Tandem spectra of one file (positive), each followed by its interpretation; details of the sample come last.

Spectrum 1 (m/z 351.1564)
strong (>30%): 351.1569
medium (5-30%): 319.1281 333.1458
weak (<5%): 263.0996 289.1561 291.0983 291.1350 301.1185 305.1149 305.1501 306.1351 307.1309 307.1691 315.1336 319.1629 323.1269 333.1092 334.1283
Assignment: Reads as metal adduct ion. tR 2.7 min.

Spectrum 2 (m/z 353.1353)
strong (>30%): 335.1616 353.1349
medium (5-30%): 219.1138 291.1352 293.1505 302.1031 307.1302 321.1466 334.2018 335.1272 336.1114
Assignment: Best ion formula, uncertain: C19H22NaO5+. This scan alone may not settle the call. tR 2.8 min.

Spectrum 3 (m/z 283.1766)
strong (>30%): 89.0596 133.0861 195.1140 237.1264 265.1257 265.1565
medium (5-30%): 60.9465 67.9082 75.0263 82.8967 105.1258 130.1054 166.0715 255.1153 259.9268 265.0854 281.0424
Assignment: Fragments with one fitting formula: 89.0596 C4H9O2+. No formula scored well. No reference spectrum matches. tR 2.8 min.

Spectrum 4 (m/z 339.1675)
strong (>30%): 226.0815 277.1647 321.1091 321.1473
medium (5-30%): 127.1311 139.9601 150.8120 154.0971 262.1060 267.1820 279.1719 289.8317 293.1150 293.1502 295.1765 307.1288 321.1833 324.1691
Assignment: Losses from the precursor: CO2 to 295.1765. Fragments with one fitting formula: 154.0971 C7H12N3O+. No formula scored well. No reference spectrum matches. tR 2.5 min.

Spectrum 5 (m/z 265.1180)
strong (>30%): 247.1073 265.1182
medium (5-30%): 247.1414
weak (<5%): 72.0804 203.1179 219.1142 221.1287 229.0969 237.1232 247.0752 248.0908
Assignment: Losses from the precursor: H2O to 247.1073, 2 H2O to 229.0969. Ion C13H17N2O4+, likely [M+H]+ of C13H16N2O4; structure open. tR 2.6 min.

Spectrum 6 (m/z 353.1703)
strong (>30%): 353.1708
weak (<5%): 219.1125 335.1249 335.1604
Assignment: Best ion formula, uncertain: C17H25N2O6+. This scan alone may not settle the call. tR 2.9 min.

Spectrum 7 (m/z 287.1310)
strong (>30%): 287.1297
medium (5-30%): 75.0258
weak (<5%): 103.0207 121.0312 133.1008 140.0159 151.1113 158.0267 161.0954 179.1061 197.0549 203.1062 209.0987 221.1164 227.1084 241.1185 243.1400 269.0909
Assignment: Losses from the precursor: CO2 to 243.1400, C2H4O2 to 227.1084. Tentative formulas, best first: C14H23O4S+ 0.81. Top candidate: [M+H]+ of C14H22O4S. Under C14H23O4S+: fragments: 243.1400 C13H23O2S+, 221.1164 C13H17O3+, 179.1061 C11H15O2+, 75.0258 C3H7S+. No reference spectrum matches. tR 2.5 min.

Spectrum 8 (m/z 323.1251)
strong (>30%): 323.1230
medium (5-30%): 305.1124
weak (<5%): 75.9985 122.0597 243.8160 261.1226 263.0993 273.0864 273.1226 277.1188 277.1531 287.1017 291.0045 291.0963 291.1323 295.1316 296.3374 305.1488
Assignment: Losses from the precursor: H2O to 305.1124, CH2O2 to 277.1188. No formula scored well. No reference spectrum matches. tR 2.6 min.

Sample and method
Source given for the study: environmental samples
Acquired on: LTQ Orbitrap Elite
Study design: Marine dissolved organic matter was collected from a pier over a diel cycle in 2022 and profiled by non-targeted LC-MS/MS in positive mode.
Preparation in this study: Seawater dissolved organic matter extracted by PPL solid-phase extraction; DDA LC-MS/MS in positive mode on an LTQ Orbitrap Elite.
Method: positive mode DDA LC-MS/MS, LTQ Orbitrap Elite
Extract: PPL solid-phase extraction
Setting: coastal pier, diel sampling
Material: seawater dissolved organic matter
Dataset: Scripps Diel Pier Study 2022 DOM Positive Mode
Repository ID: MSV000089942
